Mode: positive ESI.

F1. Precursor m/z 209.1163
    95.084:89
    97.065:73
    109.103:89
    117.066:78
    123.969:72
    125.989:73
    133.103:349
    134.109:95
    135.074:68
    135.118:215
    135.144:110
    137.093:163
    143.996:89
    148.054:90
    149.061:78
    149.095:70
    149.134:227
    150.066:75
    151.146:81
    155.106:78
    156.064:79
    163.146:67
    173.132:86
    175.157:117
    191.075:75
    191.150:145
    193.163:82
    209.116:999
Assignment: Ion formula probably C12H17O3+. A better scan would help confirm this. Observed at 218 s.

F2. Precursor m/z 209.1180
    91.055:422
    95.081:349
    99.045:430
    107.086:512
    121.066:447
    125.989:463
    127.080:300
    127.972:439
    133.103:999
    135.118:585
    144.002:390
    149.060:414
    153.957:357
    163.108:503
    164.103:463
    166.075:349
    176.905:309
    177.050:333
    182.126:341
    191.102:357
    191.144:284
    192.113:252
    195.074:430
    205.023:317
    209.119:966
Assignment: The ion is C12H17O3+. Observed at 228 s.

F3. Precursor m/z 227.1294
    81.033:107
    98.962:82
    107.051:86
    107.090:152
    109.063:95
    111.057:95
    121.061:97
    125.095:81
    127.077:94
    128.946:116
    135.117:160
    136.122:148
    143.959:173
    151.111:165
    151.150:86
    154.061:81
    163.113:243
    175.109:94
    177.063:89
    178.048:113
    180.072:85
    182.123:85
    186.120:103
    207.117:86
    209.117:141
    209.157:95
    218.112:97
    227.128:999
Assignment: Ion formula probably C12H19O4+. Observed at 227 s.

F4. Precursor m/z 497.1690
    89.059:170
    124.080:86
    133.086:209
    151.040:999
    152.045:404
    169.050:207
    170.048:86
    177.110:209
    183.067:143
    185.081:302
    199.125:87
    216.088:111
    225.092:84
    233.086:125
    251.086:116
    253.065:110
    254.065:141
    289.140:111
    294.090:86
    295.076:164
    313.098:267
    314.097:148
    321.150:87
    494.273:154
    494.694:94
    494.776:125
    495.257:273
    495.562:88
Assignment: Ion formula probably C23H29O12+. Estimated probability 0.57. Observed at 204 s.
Possible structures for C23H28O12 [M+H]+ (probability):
COc1cc(C(=O)OCC2OC(Oc3cc(OC)c(OC)c(OC)c3)C(O)C(O)C2O)ccc1O, p=0.12
something else, p=0.88
Peak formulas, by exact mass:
321.150 C21H21O3+ (C2H8O9 lost)
289.140 C17H21O4+
251.086 C20H11+
225.092 C15H13O2+
185.081 C9H13O4+
183.067 C9H11O4+
177.110 C8H17O4+
169.050 C8H9O4+
151.040 C8H7O3+
133.086 C6H13O3+
89.059 C4H9O2+

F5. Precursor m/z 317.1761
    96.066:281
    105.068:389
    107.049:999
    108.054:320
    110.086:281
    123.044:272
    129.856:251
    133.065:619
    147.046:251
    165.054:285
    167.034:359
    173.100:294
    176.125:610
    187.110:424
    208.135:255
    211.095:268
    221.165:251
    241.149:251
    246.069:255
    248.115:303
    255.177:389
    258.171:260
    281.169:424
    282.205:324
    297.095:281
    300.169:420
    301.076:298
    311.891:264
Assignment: Ion formula probably C19H25O4+. Some main peaks are unassigned, so the spectrum may be mixed. Observed at 195 s.

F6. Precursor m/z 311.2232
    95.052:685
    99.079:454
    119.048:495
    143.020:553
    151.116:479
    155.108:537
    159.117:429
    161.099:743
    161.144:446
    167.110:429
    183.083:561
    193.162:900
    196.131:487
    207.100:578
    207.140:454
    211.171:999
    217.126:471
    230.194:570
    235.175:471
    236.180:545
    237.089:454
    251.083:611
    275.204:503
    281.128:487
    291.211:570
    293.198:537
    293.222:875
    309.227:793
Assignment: Ion formula probably C18H31O4+. A better scan would help confirm this. Some main peaks are unassigned, so the spectrum may be mixed. Observed at 226 s.

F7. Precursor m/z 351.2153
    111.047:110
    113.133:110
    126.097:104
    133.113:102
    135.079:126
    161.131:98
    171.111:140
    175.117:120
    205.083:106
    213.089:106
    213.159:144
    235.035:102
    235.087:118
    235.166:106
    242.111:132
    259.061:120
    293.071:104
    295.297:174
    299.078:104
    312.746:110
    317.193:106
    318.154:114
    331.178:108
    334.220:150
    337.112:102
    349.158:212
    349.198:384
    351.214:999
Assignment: Ion formula probably C20H31O5+. The call may need more than this one scan. Observed at 218 s.

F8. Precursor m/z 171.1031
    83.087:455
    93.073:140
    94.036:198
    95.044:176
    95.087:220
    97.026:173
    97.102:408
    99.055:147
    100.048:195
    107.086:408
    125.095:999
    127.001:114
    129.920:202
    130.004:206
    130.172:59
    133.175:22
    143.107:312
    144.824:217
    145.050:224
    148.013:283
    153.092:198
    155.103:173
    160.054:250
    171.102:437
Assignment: C9H15O3+; most likely C9H14O3 as [M+H]+. No structure assigned. Estimated probability 0.76. Observed at 195 s.
Peak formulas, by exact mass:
171.102 C9H15O3+ precursor
153.092 C9H13O2+ (H2O lost)
143.107 C8H15O2+ (CO lost)
125.095 C8H13O+ (CH2O2 lost)
107.086 C8H11+ (CH2O2 + H2O lost)
97.102 C7H13+ (C2H2O3 lost)
95.087 C7H11+ (C2H4O3 lost)
83.087 C6H11+ (C3H4O3 lost)

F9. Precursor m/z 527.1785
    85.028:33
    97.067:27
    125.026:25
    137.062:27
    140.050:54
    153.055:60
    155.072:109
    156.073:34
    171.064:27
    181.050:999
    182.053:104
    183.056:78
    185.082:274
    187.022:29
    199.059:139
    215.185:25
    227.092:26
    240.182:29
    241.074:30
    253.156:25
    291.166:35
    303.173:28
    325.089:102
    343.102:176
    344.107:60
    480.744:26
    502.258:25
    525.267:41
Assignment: Tentatively COc1cc(C(=O)OCC2OC(Oc3cc(OC)c(OC)c(OC)c3)C(O)C(O)C2O)cc(OC)c1O or a related isomer (C24H30O13, [M+H]+). Class: Tannins. Estimated probability 0.52. Observed at 198 s.
Possible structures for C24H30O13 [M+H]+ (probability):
COc1cc(C(=O)OCC2OC(Oc3cc(OC)c(OC)c(OC)c3)C(O)C(O)C2O)cc(OC)c1O, p=0.12
COc1cc(OC)c(OC2OC(COC(=O)c3cc(OC)c(O)c(OC)c3)C(O)C(O)C2O)c(OC)c1 (in silico), p=0.04
something else, p=0.84
Peak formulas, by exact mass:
343.102 C15H19O9+ (C9H12O4 lost)
325.089 C15H17O8+
199.059 C9H11O5+
185.082 C9H13O4+
181.050 C9H9O4+
153.055 C8H9O3+

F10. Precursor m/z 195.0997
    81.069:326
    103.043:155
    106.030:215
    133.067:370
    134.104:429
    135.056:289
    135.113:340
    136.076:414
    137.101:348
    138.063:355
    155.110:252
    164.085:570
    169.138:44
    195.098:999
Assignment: The ion is C9H16NaO3+. This ion alone may not settle the call. Some main peaks are unassigned, so the spectrum may be mixed. Observed at 219 s.

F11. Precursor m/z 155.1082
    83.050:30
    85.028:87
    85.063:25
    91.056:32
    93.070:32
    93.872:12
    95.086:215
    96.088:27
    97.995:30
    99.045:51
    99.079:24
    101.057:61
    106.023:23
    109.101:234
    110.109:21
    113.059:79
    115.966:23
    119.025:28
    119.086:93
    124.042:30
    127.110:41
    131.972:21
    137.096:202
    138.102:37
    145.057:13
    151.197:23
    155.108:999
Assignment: C9H15O2+; most likely C9H14O2 as [M+H]+. No structure assigned. Estimated probability 0.88. Observed at 219 s.
Possible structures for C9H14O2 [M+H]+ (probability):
5-pent-1-enyloxolan-2-one, CCCC=CC1CCC(=O)O1, p=0.13
5-(3-methylbut-1-enyl)oxolan-2-one, CC(C)C=CC1CCC(=O)O1, p=0.04
something else, p=0.83
Peak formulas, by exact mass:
155.108 C9H15O2+ precursor
137.096 C9H13O+ (H2O lost)
119.086 C9H11+ (2 H2O lost)
113.059 C6H9O2+ (C3H6 lost)
109.101 C8H13+ (CH2O2 lost)
99.079 C6H11O+ (C3H4O lost)
99.045 C5H7O2+ (C4H8 lost)
95.086 C7H11+ (C2H4O2 lost)
93.070 C7H9+ (C2H6O2 lost)
91.056 C7H7+ (C2H8O2 lost)
85.063 C5H9O+ (C4H6O lost)
85.028 C4H5O2+ (C5H10 lost)
83.050 C5H7O+ (C4H8O lost)

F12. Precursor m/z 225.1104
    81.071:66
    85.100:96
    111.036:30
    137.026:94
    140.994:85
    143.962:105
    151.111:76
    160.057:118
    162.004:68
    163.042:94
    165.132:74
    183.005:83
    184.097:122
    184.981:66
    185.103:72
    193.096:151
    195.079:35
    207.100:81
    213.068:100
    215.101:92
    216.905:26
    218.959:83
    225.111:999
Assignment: Ion formula probably C10H18NaO4+. This ion alone may not settle the call. Observed at 236 s.

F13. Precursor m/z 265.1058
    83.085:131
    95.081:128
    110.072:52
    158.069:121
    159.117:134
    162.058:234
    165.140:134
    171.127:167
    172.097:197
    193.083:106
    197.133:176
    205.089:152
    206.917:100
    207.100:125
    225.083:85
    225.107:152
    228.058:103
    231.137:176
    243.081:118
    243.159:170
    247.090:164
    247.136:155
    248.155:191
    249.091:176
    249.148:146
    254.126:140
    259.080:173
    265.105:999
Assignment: Ion formula probably C14H17O5+. A better scan would help confirm this. Some main peaks are unassigned, so the spectrum may be mixed. Observed at 218 s.

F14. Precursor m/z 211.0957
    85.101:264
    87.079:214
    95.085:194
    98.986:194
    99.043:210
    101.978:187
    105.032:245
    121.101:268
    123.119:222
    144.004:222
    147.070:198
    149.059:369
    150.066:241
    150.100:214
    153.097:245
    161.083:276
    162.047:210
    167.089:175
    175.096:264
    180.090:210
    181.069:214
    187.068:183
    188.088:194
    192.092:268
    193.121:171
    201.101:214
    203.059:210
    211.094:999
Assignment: The ion is C11H15O4+. A better scan would help confirm this. Some main peaks are unassigned, so the spectrum may be mixed. Observed at 198 s.

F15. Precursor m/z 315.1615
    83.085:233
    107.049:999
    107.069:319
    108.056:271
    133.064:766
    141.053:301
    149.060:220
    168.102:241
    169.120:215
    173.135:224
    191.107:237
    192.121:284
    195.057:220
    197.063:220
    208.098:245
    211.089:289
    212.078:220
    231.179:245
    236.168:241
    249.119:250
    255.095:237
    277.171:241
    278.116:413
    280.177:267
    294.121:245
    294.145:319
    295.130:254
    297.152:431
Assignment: Ion formula probably C19H23O4+. Some main peaks are unassigned, so the spectrum may be mixed. Observed at 228 s.

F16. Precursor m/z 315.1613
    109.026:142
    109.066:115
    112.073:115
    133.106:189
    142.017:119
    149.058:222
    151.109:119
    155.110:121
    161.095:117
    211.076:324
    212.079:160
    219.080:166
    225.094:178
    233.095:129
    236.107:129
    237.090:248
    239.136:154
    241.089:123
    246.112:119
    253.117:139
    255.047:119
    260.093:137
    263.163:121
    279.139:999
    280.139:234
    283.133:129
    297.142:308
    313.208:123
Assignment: Ion formula probably C19H23O4+. Observed at 212 s.

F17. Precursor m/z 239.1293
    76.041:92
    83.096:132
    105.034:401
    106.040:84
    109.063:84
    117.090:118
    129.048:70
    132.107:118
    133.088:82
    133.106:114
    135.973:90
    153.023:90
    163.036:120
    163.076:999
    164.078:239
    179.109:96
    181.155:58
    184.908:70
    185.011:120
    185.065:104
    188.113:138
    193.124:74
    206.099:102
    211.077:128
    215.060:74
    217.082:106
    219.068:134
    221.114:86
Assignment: Ion formula probably C13H19O4+. Observed at 247 s.

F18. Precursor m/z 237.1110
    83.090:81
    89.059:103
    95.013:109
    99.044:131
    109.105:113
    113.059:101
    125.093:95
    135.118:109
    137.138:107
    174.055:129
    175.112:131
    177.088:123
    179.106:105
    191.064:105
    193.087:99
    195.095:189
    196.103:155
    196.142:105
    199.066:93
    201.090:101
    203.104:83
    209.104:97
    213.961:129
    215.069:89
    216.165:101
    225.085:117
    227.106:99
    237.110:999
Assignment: Ion formula probably C11H18NaO4+. This ion alone may not settle the call. Observed at 233 s.

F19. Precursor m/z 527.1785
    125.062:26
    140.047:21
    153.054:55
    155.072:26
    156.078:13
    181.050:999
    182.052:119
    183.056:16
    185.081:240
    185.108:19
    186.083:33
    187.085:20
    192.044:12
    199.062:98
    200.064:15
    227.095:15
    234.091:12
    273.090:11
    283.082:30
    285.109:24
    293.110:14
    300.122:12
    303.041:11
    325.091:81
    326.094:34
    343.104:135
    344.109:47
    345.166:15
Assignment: Tentatively COc1cc(C(=O)OCC2OC(Oc3cc(OC)c(OC)c(OC)c3)C(O)C(O)C2O)cc(OC)c1O or a related isomer (C24H30O13, [M+H]+). Estimated probability 0.53. Observed at 199 s.
Possible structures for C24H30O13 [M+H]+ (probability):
COc1cc(C(=O)OCC2OC(Oc3cc(OC)c(OC)c(OC)c3)C(O)C(O)C2O)cc(OC)c1O, p=0.12
COc1cc(OC)c(OC2OC(COC(=O)c3cc(OC)c(O)c(OC)c3)C(O)C(O)C2O)c(OC)c1 (in silico), p=0.04
something else, p=0.84
Peak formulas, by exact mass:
343.104 C15H19O9+ (C9H12O4 lost)
325.091 C15H17O8+
199.062 C9H11O5+
185.081 C9H13O4+
181.050 C9H9O4+
153.054 C8H9O3+

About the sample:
Source: Homo sapiens
Acquired on: maXis
Method: maXis Impact, ESI positive
Material: phone surface swab
Extract: ethanol-water (1:1)
Time: 4 months after first collection (Time2)
Title: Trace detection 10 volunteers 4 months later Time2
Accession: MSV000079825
